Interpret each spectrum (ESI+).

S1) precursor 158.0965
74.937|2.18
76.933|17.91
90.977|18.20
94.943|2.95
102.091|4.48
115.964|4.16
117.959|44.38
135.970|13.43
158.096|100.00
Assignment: Reads as inorganic or metal-containing ion. Elutes at 8.0 min.

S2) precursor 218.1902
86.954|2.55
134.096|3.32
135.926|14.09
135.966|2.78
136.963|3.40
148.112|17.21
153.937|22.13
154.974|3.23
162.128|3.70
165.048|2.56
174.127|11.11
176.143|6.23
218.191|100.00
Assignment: Best ion formula, uncertain: C15H24N+. Elutes at 8.3 min.

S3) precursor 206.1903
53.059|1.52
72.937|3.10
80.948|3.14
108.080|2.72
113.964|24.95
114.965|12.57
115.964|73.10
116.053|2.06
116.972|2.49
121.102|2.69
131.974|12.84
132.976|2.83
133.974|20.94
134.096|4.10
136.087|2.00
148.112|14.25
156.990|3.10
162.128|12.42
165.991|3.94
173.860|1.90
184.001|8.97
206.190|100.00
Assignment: Low-mass fragments fit 162.128 C11H16N+, 148.112 C10H14N+, 134.096 C9H12N+. Elutes at 8.0 min.

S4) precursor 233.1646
86.921|3.12
89.865|3.16
148.112|18.43 "C10H14N+ loss of C4H7NO"
162.128|3.80 "C11H16N+ loss of C3H5NO"
168.947|3.55
174.128|32.45 "C12H16N+ loss of C2H5NO"
190.158|3.72
191.154|4.16 "C12H19N2+ loss of C2H2O"
233.165|100.00 "C14H21N2O+ (precursor)"
Assignment: C14H21N2O+; most likely C14H20N2O as [M+H]+. No structure assigned. Elutes at 8.0 min.

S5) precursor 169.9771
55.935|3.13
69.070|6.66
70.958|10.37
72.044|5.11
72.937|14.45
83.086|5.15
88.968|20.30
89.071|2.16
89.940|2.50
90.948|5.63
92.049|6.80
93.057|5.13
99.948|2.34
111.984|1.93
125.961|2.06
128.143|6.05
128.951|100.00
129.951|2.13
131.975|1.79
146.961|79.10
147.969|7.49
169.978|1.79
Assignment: Reads as inorganic or metal-containing ion. Elutes at 8.3 min.

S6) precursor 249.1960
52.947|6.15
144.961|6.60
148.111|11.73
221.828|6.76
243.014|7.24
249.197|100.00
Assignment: C15H25N2O+; most likely C15H24N2O as [M+H]+. No structure assigned. Elutes at 8.1 min.

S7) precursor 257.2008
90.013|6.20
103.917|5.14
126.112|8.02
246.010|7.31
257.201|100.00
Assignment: Best ion formula, uncertain: C17H25N2+. A better scan would help confirm this. Elutes at 7.9 min.

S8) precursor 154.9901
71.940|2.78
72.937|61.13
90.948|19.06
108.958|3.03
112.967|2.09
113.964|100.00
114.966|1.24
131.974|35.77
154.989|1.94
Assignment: Reads as inorganic or metal-containing ion. Elutes at 8.2 min.

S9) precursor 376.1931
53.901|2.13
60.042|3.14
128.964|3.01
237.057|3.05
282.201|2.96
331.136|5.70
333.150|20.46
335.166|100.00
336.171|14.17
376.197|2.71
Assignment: Formula candidates: C21H30NO3S+ (76% of fragment height). The first would be C21H29NO3S as [M+H]+. Under C21H30NO3S+: peaks explained: 335.166 C19H27O3S+, 333.150 C19H25O3S+, 331.136 C19H23O3S+. Elutes at 7.9 min.

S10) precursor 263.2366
55.055|6.12 "C4H7+"
67.055|27.22 "C5H7+"
71.086|8.26 "C5H11+"
81.070|52.54 "C6H9+"
87.977|12.02
93.070|11.62 "C7H9+"
95.085|58.59 "C7H11+"
107.086|9.51 "C8H11+"
109.101|38.79 "C8H13+"
119.086|6.95 "C9H11+"
121.102|12.22 "C9H13+"
123.116|10.83 "C9H15+"
133.101|9.22 "C10H13+"
135.116|6.58 "C10H15+"
147.117|12.57 "C11H15+"
149.133|8.91 "C11H17+"
161.132|9.45 "C12H17+"
175.149|21.95 "C13H19+ loss of C5H12O"
195.971|11.91
214.213|5.68
245.227|38.43 "C18H29+ loss of H2O"
263.237|100.00 "C18H31O+ (precursor)"
Assignment: Composition C18H31O+; not identified further. Elutes at 7.9 min.

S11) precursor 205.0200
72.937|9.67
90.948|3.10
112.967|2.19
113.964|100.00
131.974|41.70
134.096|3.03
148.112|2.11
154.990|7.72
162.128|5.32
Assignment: Reads as inorganic or metal-containing ion. Elutes at 8.1 min.

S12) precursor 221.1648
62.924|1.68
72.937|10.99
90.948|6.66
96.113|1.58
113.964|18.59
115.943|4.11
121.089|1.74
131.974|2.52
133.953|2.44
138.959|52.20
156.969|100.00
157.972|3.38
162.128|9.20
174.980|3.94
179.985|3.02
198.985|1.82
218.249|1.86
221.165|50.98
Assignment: Reads as inorganic or metal-containing ion. Elutes at 7.9 min.

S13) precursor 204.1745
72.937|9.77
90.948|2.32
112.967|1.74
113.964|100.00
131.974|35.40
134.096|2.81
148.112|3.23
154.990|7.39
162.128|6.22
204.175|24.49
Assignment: Composition C14H22N+; not identified further. This ion alone may not settle the call. Much of the strong signal is not assigned to this ion. Elutes at 8.3 min.

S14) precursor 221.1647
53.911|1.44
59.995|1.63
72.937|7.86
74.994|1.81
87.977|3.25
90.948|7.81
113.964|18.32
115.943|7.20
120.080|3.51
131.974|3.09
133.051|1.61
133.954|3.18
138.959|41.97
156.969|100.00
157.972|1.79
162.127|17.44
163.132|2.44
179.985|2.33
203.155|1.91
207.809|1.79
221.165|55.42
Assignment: Reads as inorganic or metal-containing ion. Elutes at 8.4 min.

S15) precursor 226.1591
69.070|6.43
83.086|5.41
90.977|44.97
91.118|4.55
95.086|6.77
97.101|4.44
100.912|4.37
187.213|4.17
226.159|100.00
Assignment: Low-mass fragments fit 95.086 C7H11+, 69.070 C5H9+. Elutes at 8.1 min.

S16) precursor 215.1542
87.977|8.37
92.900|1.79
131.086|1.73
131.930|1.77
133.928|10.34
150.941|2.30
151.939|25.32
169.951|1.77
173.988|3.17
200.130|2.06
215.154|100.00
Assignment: Reads as inorganic or metal-containing ion. Elutes at 8.1 min.

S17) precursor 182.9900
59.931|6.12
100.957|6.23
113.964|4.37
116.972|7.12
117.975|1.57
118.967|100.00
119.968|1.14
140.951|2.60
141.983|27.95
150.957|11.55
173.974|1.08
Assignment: Reads as inorganic or metal-containing ion. Elutes at 8.0 min.

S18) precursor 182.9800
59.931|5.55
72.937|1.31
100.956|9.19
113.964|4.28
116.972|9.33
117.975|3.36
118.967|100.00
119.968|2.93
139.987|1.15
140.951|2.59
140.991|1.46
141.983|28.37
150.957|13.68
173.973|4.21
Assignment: Reads as inorganic or metal-containing ion. Elutes at 8.2 min.

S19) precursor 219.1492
72.080|2.43 "C4H10N+"
82.945|6.58
85.976|2.63
134.097|5.17 "C9H12N+ loss of C4H7NO"
148.112|23.71 "C10H14N+ loss of C3H5NO"
154.975|5.50
158.036|2.95
160.112|6.66 "C11H14N+ loss of C2H5NO"
162.128|6.75 "C11H16N+ loss of C2H3NO"
174.129|13.84 "C12H16N+ loss of CH3NO"
176.144|13.87 "C12H18N+ loss of HNCO"
219.149|100.00 "C13H19N2O+ (precursor)"
Assignment: C13H19N2O+; most likely C13H18N2O as [M+H]+. No structure assigned. Elutes at 8.2 min.

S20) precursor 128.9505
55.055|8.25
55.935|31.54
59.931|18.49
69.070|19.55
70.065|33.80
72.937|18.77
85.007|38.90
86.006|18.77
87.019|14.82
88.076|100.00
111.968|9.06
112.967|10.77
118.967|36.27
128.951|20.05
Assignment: Reads as inorganic or metal-containing ion. A better scan would help confirm this. Elutes at 8.3 min.

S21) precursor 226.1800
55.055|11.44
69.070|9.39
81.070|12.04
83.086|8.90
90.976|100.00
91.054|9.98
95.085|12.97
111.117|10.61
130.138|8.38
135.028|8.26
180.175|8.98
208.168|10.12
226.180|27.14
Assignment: Best ion formula, uncertain: C13H24NO2+. Elutes at 8.2 min.

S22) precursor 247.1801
53.071|4.98
107.086|8.24 "C8H11+"
109.101|7.76 "C8H13+"
121.101|11.95 "C9H13+"
124.087|8.73
133.899|5.62
135.117|9.01 "C10H15+"
176.143|6.76 "C12H18N+ loss of C3H5NO"
188.144|12.63 "C13H18N+ loss of C2H5NO"
194.899|6.17
201.230|5.67
247.181|100.00 "C15H23N2O+ (precursor)"
Assignment: Best ion formula, uncertain: C15H23N2O+. Elutes at 8.4 min.
Possible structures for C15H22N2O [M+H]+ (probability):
- 9% 3-(3,5-dimethyl-1-adamantyl)-1,2-oxazol-5-amine, CC12CC3CC(C)(C1)CC(c1cc(N)on1)(C3)C2
- 4% 8-diazo-3,12,12-trimethylspiro[5.6]dodec-3-en-7-one, CC1=CCC2(CC1)C(=O)C(=[N+]=[N-])CCCC2(C)C
- 87% something else

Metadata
Organism: Rattus
MS platform: Q Exactive
Preparation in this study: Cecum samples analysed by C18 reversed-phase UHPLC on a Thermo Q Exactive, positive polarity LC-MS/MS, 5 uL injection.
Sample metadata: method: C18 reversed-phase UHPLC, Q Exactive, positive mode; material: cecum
Study: SEED - Rat Cecum
Keywords: SEED, CMI, rat, cecum
